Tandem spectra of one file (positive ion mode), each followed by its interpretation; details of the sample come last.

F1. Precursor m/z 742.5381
67.054 ... 118 C5H7+
69.070 ... 104 C5H9+
81.070 ... 167 C6H9+
83.086 ... 91 C6H11+
95.086 ... 159 C7H11+
109.101 ... 79 C8H13+
306.279 ... 999 C20H36NO+
307.283 ... 292
308.295 ... 506 C20H38NO+
309.298 ... 62
337.274 ... 171 C21H37O3+
339.289 ... 277 C21H39O3+
601.519 ... 271 C39H69O4+
602.523 ... 68
Interpretation: Tentatively LNAPE 18:1/N-18:2, CCCCCC=CCC=CCCCCCCCC(=O)NCCOP(=O)(O)OCC(O)COC(=O)CCCCCCCC=CCCCCCCCC or a related isomer (C41H76NO8P, [M+H]+). Elutes at 468 s.
Ranked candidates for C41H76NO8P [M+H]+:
0.55 LNAPE 18:1/N-18:2, CCCCCC=CCC=CCCCCCCCC(=O)NCCOP(=O)(O)OCC(O)COC(=O)CCCCCCCC=CCCCCCCCC
0.45 none of these

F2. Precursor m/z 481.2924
355.224 ... 296 C21H32NaO3+
356.228 ... 37
396.250 ... 20
481.292 ... 999 C28H42NaO5+ precursor
Interpretation: Likely formula C28H42O5 ([M+Na]+, ion C28H42NaO5+). Likely class: Prenol lipids. Elutes at 474 s.
Ranked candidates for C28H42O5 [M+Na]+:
0.30 Chaxine B, CC(C)C(C)C=CC(C)C1CCC2C(=CC(=O)OC3(C)CCC(O)CC3=O)C(=O)CCC21C
0.05 CC(C)C(C)C=CC(C)C1CCC2C(=CC(=O)OC3CCC(C)(O)C(=O)C3)C(=O)CCC21C
0.65 none of these

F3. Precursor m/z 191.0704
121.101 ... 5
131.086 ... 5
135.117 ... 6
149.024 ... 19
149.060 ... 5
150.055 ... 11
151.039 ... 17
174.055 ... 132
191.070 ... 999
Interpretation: Reads as calcium adduct ion (CaC5H15N2O3+). Elutes at 472 s.

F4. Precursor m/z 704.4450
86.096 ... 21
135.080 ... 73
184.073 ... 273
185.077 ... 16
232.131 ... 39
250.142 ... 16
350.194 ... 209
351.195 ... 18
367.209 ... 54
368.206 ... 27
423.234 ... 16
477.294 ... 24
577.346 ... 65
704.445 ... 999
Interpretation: By mass alone: 135.080 C9H11O+, 86.096 C5H12N+. Ranked ion formulas (unconfirmed): C36H63N3NaO9+, score 0.49. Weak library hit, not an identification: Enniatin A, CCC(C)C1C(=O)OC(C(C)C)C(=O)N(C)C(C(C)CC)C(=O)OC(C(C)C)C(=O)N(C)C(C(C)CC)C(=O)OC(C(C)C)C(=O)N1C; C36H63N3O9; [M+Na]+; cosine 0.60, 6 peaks. Elutes at 478 s.

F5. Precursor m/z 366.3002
62.060 ... 103 C2H8NO+
67.054 ... 17
69.070 ... 20
81.070 ... 28
86.060 ... 37
87.044 ... 63 C4H7O2+
95.086 ... 27
98.060 ... 31
104.071 ... 86 C4H10NO2+
109.101 ... 18
306.279 ... 999 C20H36NO+ loss of C2H4O2
307.283 ... 150
324.290 ... 71 C20H38NO2+ loss of C2H2O
366.300 ... 15 C22H40NO3+ precursor
Interpretation: Likely formula C22H39NO3 ([M+H]+, ion C22H40NO3+). Likely class: Fatty Acyls. Elutes at 467 s.
Ranked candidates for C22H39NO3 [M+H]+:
0.22 CCCCCC=CCC=CCCCCCCCC(=O)NCCOC(C)=O (in silico)
0.78 none of these

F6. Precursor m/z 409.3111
69.070 ... 175 C5H9+
71.086 ... 127 C5H11+
81.070 ... 77 C6H9+
83.086 ... 72 C6H11+
95.086 ... 81 C7H11+
195.117 ... 101 C15H15+
213.128 ... 195 C15H17O+
267.174 ... 251 C19H23O+
268.181 ... 79
309.221 ... 72 C22H29O+
321.223 ... 113
349.252 ... 102 C25H33O+ loss of C3H8O
391.300 ... 97 C28H39O+ loss of H2O
409.312 ... 999 C28H41O2+ precursor
Interpretation: The ion is C28H41O2+. This scan alone may not settle the call. Elutes at 469 s.

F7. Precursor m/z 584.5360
72.081 ... 35
86.060 ... 19
98.060 ... 32
156.138 ... 16
163.039 ... 11
182.154 ... 58 C11H20NO+
186.149 ... 23
200.165 ... 969 C11H22NO2+
201.168 ... 58
271.238 ... 12
344.185 ... 11
368.352 ... 74 C23H46NO2+
442.435 ... 14
584.536 ... 999 C34H70N3O4+ precursor
Interpretation: Best ion formula, uncertain: C34H70N3O4+. This ion alone may not settle the call. Elutes at 477 s.

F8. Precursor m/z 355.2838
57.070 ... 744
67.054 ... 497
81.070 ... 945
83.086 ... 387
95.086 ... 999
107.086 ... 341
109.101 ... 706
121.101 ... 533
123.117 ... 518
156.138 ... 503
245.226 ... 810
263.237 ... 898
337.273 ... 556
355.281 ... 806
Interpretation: Mass differences fit H2O to 337.273. By mass alone: 123.117 C9H15+, 109.101 C8H13+, 107.086 C8H11+, 95.086 C7H11+, 83.086 C6H11+, 81.070 C6H9+, 67.054 C5H7+, 57.070 C4H9+. No confident formula. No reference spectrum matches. Elutes at 463 s.

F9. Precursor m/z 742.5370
67.054 ... 98 C5H7+
69.070 ... 100 C5H9+
81.070 ... 147 C6H9+
83.086 ... 83 C6H11+
95.086 ... 137 C7H11+
109.101 ... 69 C8H13+
121.101 ... 57
306.279 ... 999 C20H36NO+
307.283 ... 256
308.295 ... 487 C20H38NO+
309.298 ... 57
337.274 ... 166 C21H37O3+
339.289 ... 287 C21H39O3+
601.519 ... 217 C39H69O4+
Interpretation: Tentatively LNAPE 18:1/N-18:2, CCCCCC=CCC=CCCCCCCCC(=O)NCCOP(=O)(O)OCC(O)COC(=O)CCCCCCCC=CCCCCCCCC or a related isomer (C41H76NO8P, [M+H]+). Likely class: Glycerophospholipids. Elutes at 481 s.
Ranked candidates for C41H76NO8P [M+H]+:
0.56 LNAPE 18:1/N-18:2, CCCCCC=CCC=CCCCCCCCC(=O)NCCOP(=O)(O)OCC(O)COC(=O)CCCCCCCC=CCCCCCCCC
0.44 none of these

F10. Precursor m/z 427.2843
69.070 ... 461 C5H9+
81.070 ... 365 C6H9+
95.086 ... 286 C7H11+
107.086 ... 205 C8H11+
109.101 ... 213 C8H13+
123.117 ... 390 C9H15+
202.107 ... 486
213.128 ... 260 C15H17O+
311.295 ... 306
326.269 ... 507
326.771 ... 290
349.253 ... 862 C25H33O+ loss of C2H6O3
367.263 ... 999 C25H35O2+ loss of C2H4O2
368.267 ... 205
Interpretation: The ion is C27H39O4+. This scan alone may not settle the call. Elutes at 471 s.

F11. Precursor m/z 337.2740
55.055 ... 211 C4H7+
57.034 ... 191 C3H5O+
67.054 ... 451 C5H7+
69.070 ... 360 C5H9+
74.060 ... 978
81.070 ... 687 C6H9+
83.086 ... 273 C6H11+
93.070 ... 192 C7H9+
95.086 ... 650 C7H11+
97.101 ... 172 C7H13+
109.101 ... 331 C8H13+
133.101 ... 207 C10H13+
149.096 ... 358 C10H13O+
337.273 ... 999 C21H37O3+ precursor
Interpretation: The ion is C21H37O3+. Elutes at 461 s.

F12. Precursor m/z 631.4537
67.054 ... 24
81.070 ... 33
93.070 ... 14
95.086 ... 28
109.101 ... 19
121.101 ... 13
335.219 ... 39
337.235 ... 238 C18H34NaO4+
337.271 ... 13
338.238 ... 23
353.230 ... 999 C18H34NaO5+
354.233 ... 98
613.440 ... 42
631.456 ... 597 C36H64NaO7+ precursor
Interpretation: Best ion formula, uncertain: C36H64NaO7+. This scan alone may not settle the call. Elutes at 481 s.

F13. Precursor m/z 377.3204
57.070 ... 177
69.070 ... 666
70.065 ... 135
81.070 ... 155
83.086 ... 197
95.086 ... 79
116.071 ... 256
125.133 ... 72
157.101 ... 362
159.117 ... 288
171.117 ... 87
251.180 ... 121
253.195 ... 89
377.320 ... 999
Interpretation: By mass alone: 171.117 C13H15+, 159.117 C12H15+, 157.101 C12H13+, 125.133 C9H17+, 116.071 C5H10NO2+, 95.086 C7H11+, 83.086 C6H11+, 81.070 C6H9+, 70.065 C4H8N+, 69.070 C5H9+, 57.070 C4H9+. Often a marker: 70.065 (proline immonium); isomers are possible. No confident formula. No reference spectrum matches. Elutes at 464 s.

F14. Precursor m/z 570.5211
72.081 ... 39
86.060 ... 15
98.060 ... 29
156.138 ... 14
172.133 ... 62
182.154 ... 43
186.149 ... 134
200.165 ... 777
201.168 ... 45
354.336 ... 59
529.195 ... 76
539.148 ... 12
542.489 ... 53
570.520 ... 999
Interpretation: Ranked ion formulas (unconfirmed): C33H68N3O4+, score 0.71. If C33H68N3O4+: fragments: 542.489 C31H64N3O4+, 354.336 C22H44NO2+, 200.165 C11H22NO2+, 186.149 C10H20NO2+, 182.154 C11H20NO+, 172.133 C9H18NO2+, 72.081 C4H10N+. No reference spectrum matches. Elutes at 466 s.

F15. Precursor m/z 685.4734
86.096 ... 135 C5H12N+
100.112 ... 345 C6H14N+
186.149 ... 83 C10H20NO2+
196.133 ... 446 C11H18NO2+
200.165 ... 185 C11H22NO2+
210.149 ... 999 C12H20NO2+
211.152 ... 66
214.144 ... 245 C11H20NO3+
228.159 ... 496 C12H22NO3+
314.196 ... 51 C16H28NO5+
328.212 ... 137 C17H30NO5+
541.349 ... 58 C28H49N2O8+
668.448 ... 202 C35H62N3O9+ loss of NH3
669.451 ... 48
Interpretation: Likely formula C35H61N3O9 ([M+NH4]+, ion C35H65N4O9+). Likely class: Peptidomimetics. Elutes at 468 s.
Ranked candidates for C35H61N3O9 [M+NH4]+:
0.10 Enniatin A1, CCC(C)C1C(=O)OC(C(C)C)C(=O)N(C)C(C(C)CC)C(=O)OC(C(C)C)C(=O)N(C)C(C(C)C)C(=O)OC(C(C)C)C(=O)N1C
0.03 CCC(C)C1C(=O)OC(C(C)C)C(=O)N(C)C(CC(C)C)C(=O)OC(C(C)C)C(=O)N(C)C(C(C)C)C(=O)OC(C(C)C)C(=O)N1C
0.87 none of these

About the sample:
Source: Alternaria
Acquired on: Q Exactive
Sample: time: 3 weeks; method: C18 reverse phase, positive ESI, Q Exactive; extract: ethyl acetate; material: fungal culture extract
Dataset: Chemical and Genetic Fungal Diversity
Repository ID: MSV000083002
